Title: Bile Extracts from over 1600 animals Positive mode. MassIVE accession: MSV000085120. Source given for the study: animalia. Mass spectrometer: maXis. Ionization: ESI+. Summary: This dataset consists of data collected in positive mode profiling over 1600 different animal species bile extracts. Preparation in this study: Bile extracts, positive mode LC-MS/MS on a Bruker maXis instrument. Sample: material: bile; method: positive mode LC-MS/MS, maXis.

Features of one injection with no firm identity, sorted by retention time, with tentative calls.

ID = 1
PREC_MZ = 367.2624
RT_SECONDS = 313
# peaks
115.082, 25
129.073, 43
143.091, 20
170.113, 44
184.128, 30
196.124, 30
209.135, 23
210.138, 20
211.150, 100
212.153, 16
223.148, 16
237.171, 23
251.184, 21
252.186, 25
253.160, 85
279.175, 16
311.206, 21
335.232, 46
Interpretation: Tentative composition C25H35O2+. Much of the strong signal is not assigned to this ion.

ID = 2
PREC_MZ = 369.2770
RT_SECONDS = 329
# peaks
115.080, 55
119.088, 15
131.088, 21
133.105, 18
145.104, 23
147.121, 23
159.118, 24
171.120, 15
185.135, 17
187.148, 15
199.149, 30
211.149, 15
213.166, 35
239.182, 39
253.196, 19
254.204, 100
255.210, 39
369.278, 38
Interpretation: Ion formula C25H37O2+; adduct and structure open. A better scan would help confirm this.

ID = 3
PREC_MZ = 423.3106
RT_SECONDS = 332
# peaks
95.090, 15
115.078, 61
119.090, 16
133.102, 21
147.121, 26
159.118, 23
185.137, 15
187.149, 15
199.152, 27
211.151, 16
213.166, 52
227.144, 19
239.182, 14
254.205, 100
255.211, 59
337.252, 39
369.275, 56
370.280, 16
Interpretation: Tentative composition C25H43O5+. A better scan would help confirm this. Much of the strong signal is not assigned to this ion.

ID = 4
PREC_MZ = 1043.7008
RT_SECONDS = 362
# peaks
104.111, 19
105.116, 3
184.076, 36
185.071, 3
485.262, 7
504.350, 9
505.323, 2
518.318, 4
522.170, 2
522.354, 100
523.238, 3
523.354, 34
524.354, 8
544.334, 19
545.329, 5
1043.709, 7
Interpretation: Ion formula C52H105N2O14P2+; adduct and structure open. Much of the strong signal is not assigned to this ion.

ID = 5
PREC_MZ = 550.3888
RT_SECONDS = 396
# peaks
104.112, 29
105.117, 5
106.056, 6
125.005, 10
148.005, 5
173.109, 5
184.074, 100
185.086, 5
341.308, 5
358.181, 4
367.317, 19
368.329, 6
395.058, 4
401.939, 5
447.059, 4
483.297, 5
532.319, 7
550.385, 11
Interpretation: A weak lead: LPC 20:1, C28H56NO7P, [M+H]+.
Fragment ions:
- 367.317 = C23H43O3+
- 368.329 = C26H42N+
- 550.385 = C28H57NO7P+ precursor

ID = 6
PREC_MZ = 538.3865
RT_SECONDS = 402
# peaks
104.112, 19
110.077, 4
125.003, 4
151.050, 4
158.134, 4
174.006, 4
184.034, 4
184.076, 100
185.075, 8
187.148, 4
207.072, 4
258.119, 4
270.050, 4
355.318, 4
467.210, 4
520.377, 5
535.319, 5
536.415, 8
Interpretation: Likely formula C27H56NO7P ([M+H]+, ion C27H57NO7P+). A better scan would help confirm this.
Fragment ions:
- 184.076 = C12H10NO+
- 187.148 = C14H19+
- 520.377 = C27H55NO6P+ (H2O lost)

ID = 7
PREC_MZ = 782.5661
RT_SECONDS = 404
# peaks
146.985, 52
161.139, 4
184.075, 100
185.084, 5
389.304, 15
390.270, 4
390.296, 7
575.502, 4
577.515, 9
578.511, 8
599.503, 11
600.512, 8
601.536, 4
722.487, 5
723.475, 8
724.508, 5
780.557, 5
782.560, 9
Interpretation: Likely formula C44H80NO8P ([M+H]+, ion C44H81NO8P+).
Fragment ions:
- 146.985 = C4H4O4P+
- 184.075 = C12H10NO+
- 389.304 = C25H41O3+
- 577.515 = C37H69O4+
- 578.511 = C36H68NO4+
- 599.503 = C39H67O4+

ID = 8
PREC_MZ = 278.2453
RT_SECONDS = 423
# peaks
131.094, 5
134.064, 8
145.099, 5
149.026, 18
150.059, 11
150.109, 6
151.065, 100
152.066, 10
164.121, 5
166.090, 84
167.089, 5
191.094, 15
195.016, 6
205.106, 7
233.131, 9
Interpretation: Tentative composition C16H33NNaO+. Another ion of the same compound would help confirm this. Much of the strong signal is not assigned to this ion.

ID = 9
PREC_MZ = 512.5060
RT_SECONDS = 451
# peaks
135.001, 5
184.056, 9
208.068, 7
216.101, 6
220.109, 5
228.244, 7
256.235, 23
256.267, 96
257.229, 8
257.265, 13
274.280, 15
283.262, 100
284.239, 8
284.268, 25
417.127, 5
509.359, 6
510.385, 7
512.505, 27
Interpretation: Ion formula C32H66NO3+; adduct and structure open. A better scan would help confirm this.

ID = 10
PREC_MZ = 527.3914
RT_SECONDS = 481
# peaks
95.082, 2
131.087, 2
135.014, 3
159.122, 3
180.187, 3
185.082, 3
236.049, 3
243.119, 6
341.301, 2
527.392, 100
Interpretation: Tentative composition C28H56NaO7+.
Fragment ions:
- 185.082 = C9H13O4+
- 243.119 = C10H20NaO5+
- 527.392 = C28H56NaO7+ precursor

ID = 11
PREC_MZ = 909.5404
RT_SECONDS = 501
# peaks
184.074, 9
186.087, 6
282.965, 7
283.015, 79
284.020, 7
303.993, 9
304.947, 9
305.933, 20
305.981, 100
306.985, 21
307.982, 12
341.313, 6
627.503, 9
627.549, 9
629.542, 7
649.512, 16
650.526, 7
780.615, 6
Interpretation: Tentative composition C47H83NaO13P+. A better scan would help confirm this.

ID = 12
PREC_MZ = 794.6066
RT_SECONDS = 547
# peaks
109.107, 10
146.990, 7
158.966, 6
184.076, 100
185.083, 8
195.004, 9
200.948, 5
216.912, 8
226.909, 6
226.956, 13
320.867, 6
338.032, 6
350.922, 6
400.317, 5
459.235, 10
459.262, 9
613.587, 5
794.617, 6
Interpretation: Likely formula C46H84NO7P ([M+H]+, ion C46H85NO7P+).
Fragment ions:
- 184.076 = C12H10NO+
- 195.004 = C5H8O6P+
